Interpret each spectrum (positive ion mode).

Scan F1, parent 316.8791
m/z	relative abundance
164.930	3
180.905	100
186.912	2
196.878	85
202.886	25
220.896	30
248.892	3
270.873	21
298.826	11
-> Reads as inorganic or metal-containing ion. Observed at 1.4 min.

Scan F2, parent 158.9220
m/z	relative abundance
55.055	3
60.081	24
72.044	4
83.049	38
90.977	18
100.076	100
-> Not annotated. Observed at 1.4 min.

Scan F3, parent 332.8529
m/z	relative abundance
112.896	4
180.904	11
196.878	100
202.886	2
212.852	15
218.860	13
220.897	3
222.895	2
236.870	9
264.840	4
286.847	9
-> Reads as inorganic or metal-containing ion. Observed at 1.4 min.

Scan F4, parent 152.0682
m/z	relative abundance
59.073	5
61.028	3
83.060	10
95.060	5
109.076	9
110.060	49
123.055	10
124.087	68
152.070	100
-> By mass alone: 123.055 C6H7N2O+, 110.060 C6H8NO+, 95.060 C5H7N2+, 83.060 C4H7N2+. Observed at 1.5 min.

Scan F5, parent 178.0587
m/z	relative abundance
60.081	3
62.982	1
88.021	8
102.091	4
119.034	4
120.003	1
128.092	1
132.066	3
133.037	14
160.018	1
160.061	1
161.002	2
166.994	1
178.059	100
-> [M+Na]+ of C6H9N3O2: histidine, NC(Cc1c[nH]cn1)C(=O)O, or an isomer much like it. Observed at 1.5 min.

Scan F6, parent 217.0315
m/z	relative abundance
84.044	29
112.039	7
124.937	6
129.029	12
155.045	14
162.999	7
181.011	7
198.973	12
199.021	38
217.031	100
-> C6H10NaO7+; most likely C6H10O7 as [M+Na]+. No structure assigned. Observed at 1.5 min.

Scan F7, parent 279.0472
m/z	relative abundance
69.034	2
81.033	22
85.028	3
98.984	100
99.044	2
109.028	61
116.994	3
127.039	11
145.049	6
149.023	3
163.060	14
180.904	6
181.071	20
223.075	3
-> C6H16O10P+; most likely C6H15O10P as [M+H]+. No structure assigned. Observed at 1.5 min.
Peak formulas, by exact mass: 181.071 C6H13O6+; 145.049 C6H9O4+; 127.039 C6H7O3+; 109.028 C6H5O2+; 98.984 H4O4P+; 81.033 C5H5O+
Chance of each structure for C6H15O10P [M+H]+: O=P(O)(O)OC(O)C(O)C(O)C(O)C(O)CO: 0.15; O=P(O)(O)OCC(O)C(O)C(O)C(O)C(O)O (in silico): 0.11; not listed: 0.74

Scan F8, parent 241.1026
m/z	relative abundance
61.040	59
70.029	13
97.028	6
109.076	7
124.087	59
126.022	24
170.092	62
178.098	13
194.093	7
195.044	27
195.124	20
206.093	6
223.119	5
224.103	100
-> Composition C7H17N2O7+; not identified further. Another ion of the same compound would help confirm this. Much of the strong signal is not assigned to this ion. Observed at 1.6 min.

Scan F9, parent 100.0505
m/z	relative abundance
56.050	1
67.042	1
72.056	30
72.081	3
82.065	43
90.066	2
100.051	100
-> Composition C3H6N3O+; not identified further. Another ion of the same compound would help confirm this. Observed at 1.6 min.

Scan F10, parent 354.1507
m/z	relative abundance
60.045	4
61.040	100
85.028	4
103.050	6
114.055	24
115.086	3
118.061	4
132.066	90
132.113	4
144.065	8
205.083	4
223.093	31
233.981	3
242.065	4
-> Ranked ion formulas (unconfirmed): C12H24N3O9+ (93% of fragment height). If right, neutral C12H23N3O9, [M+H]+. Under C12H24N3O9+: peaks explained: 223.093 C7H15N2O6+, 144.065 C6H10NO3+, 132.113 C5H14N3O+, 132.066 C5H10NO3+, 114.055 C5H8NO2+, 103.050 C3H7N2O2+, 85.028 C4H5O2+. Observed at 1.7 min.

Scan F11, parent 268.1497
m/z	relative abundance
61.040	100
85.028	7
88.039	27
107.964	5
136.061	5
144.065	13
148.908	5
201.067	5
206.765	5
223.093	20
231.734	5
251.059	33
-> Mass differences fit C2H7N to 223.093. By mass alone: 136.061 C5H6N5+, 88.039 C3H6NO2+. Observed at 1.7 min.

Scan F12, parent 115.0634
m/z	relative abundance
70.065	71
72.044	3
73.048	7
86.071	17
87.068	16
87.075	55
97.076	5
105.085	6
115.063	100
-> Mass differences fit CO to 87.068. By mass alone: 70.065 C4H8N+. Possible markers: 70.065 (proline immonium). Observed at 1.7 min.

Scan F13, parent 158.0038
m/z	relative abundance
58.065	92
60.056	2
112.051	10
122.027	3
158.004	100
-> Not annotated. Observed at 1.7 min.

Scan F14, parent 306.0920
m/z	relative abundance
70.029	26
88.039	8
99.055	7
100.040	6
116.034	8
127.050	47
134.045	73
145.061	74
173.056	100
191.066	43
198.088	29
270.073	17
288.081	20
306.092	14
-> Ion formula probably C10H16N3O8+. Observed at 1.8 min.
Peak formulas, by exact mass: 306.092 precursor; 270.073 C10H12N3O6+; 198.088 C8H12N3O3+; 191.066 C6H11N2O5+; 173.056 C6H9N2O4+; 145.061 C5H9N2O3+; 134.045 C4H8NO4+; 127.050 C5H7N2O2+; 116.034 C4H6NO3+; 100.040 C4H6NO2+; 99.055 C4H7N2O+; 88.039 C3H6NO2+; 70.029 C3H4NO+

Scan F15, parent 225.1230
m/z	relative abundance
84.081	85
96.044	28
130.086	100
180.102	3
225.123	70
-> Composition C11H17N2O3+; not identified further. Likely class: Carboxylic acids and derivatives. Observed at 1.9 min.
Peak formulas, by exact mass: 225.123 precursor; 130.086 C6H12NO2+; 96.044 C5H6NO+; 84.081 C5H10N+
Chance of each structure: 2-amino-6-(3-hydroxypyridin-1-ium-1-yl)hexanoic acid, NC(CCCC[n+]1cccc(O)c1)C(=O)O as [M]+: 0.30; NC(CCCCn1ccc(=O)cc1)C(=O)O as [M+H]+ (in silico): 0.04; not listed: 0.66

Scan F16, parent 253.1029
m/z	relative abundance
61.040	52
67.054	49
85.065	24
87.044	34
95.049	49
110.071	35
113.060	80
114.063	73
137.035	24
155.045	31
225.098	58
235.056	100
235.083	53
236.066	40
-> Ion formula probably C8H17N2O7+. Another ion of the same compound would help confirm this. Observed at 1.9 min.

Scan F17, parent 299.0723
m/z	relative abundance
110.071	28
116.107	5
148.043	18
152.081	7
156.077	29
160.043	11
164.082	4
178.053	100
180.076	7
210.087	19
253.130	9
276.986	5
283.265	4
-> Unknown. Observed at 1.9 min.

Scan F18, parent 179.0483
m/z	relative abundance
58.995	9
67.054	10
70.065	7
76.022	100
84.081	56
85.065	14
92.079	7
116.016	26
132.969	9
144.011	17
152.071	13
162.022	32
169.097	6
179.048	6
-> [M+H]+ of C5H10N2O3S; probably Cys-gly, NC(CS)C(=O)NCC(=O)O or a near isomer. Likely class: Carboxylic acids and derivatives. Observed at 2.0 min.
Peak formulas, by exact mass: 179.048 precursor; 162.022 C5H8NO3S+; 144.011 C5H6NO2S+; 116.016 C4H6NOS+; 85.065 C5H9O+; 84.081 C5H10N+; 76.022 C2H6NS+; 70.065 C4H8N+; 67.054 C5H7+; 58.995 C2H3S+
Chance of each structure for C5H10N2O3S [M+H]+: Cys-gly, NC(CS)C(=O)NCC(=O)O: 0.82; not listed: 0.18

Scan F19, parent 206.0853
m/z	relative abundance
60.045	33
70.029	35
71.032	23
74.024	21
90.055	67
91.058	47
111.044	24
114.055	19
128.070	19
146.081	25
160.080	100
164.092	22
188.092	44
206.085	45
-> C7H13N2O5+; most likely C7H12N2O5 as [M+H]+. No structure assigned. What was isolated is the M+1 isotope of that ion. Observed at 2.0 min.

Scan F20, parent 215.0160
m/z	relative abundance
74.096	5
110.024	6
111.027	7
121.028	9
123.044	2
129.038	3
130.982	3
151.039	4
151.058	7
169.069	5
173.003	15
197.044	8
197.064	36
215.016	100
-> By mass alone: 110.024 C5H4NO2+. Observed at 2.0 min.

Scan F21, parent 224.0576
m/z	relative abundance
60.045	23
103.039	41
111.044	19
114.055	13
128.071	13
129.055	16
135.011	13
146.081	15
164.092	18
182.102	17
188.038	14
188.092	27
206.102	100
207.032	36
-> Mass differences fit NH3 to 207.032, 2 H2O to 188.038. By mass alone: 164.092 C6H14NO4+, 146.081 C6H12NO3+, 129.055 C6H9O3+, 128.071 C6H10NO2+, 114.055 C5H8NO2+, 103.039 C4H7O3+, 60.045 C2H6NO+. Observed at 2.1 min.

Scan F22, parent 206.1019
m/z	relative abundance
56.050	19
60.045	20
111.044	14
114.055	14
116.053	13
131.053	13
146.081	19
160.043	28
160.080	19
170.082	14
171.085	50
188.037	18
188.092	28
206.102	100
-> Composition C8H16NO5+; not identified further. A better scan would help confirm this. Observed at 2.1 min.
Peak formulas, by exact mass: 206.102 precursor; 188.092 C8H14NO4+; 170.082 C8H12NO3+; 146.081 C6H12NO3+; 114.055 C5H8NO2+; 111.044 C6H7O2+; 60.045 C2H6NO+; 56.050 C3H6N+
Chance of each structure: N-(1,3,4,5,6-pentahydroxyhexan-2-yl)acetamide, CC(=O)NC(CO)C(O)C(O)C(O)CO as [M+H-H2O]+: 0.10; 1-Deoxy-N-acetylglucosamine, CC(=O)NC1COC(CO)C(O)C1O as [M+H]+: 0.08; not listed: 0.82

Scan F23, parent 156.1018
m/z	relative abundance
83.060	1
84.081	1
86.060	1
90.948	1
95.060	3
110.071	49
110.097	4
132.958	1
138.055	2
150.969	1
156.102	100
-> Composition C8H14NO2+; not identified further. Another ion of the same compound would help confirm this. Observed at 2.2 min.

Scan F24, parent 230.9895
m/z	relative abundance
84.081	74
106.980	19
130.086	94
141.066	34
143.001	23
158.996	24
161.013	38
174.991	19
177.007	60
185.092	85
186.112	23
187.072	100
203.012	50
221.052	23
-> Unknown. Observed at 2.3 min.

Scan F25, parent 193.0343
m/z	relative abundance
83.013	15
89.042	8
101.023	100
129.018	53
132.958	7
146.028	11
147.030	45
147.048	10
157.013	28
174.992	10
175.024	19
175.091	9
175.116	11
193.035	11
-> Ion formula probably C6H9O7+. Another ion of the same compound would help confirm this. Observed at 2.3 min.
Peak formulas, by exact mass: 193.035 precursor; 175.024 C6H7O6+; 157.013 C6H5O5+; 129.018 C5H5O4+; 101.023 C4H5O3+; 83.013 C4H3O2+

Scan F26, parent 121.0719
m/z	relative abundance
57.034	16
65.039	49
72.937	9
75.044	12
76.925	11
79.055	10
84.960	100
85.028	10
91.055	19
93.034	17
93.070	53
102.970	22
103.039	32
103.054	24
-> Ion formula probably C2H9N4O2+. Another ion of the same compound would help confirm this. Much of the strong signal is not assigned to this ion. Observed at 2.3 min.

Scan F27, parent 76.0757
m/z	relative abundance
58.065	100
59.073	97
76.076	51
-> Tentatively Trimethylamine N-oxide, C[N+](C)(C)[O-] (C3H9NO, [M+H]+). Likely class: Organonitrogen compounds. Observed at 2.4 min.
Peak formulas, by exact mass: 76.076 precursor; 58.065 C3H8N+
Chance of each structure for C3H9NO [M+H]+: Trimethylamine N-oxide, C[N+](C)(C)[O-]: 0.64; not listed: 0.36

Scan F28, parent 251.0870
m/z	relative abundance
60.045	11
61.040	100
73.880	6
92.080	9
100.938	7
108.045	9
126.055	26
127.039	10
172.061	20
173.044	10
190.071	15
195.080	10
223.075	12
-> Ranked ion formulas (unconfirmed): C8H15N2O7+ (71% of fragment height). If right, neutral C8H14N2O7, [M+H]+. Under C8H15N2O7+: assigned ions: 190.071 C7H12NO5+, 173.044 C7H9O5+, 172.061 C7H10NO4+, 127.039 C6H7O3+, 126.055 C6H8NO2+, 108.045 C6H6NO+, 60.045 C2H6NO+. Observed at 2.4 min.

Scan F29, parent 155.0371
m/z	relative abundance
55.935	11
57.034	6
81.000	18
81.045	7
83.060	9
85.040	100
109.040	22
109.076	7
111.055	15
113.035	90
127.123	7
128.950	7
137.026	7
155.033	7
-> Composition C4H11O4S+; not identified further. Another ion of the same compound would help confirm this. Much of the strong signal is not assigned to this ion. Observed at 2.4 min.

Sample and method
Sample origin: Homo sapiens
Run details: material: urine; treatment: nonsmokers; method: LC-MS/MS positive, data-dependent MS2 setting IE0
Data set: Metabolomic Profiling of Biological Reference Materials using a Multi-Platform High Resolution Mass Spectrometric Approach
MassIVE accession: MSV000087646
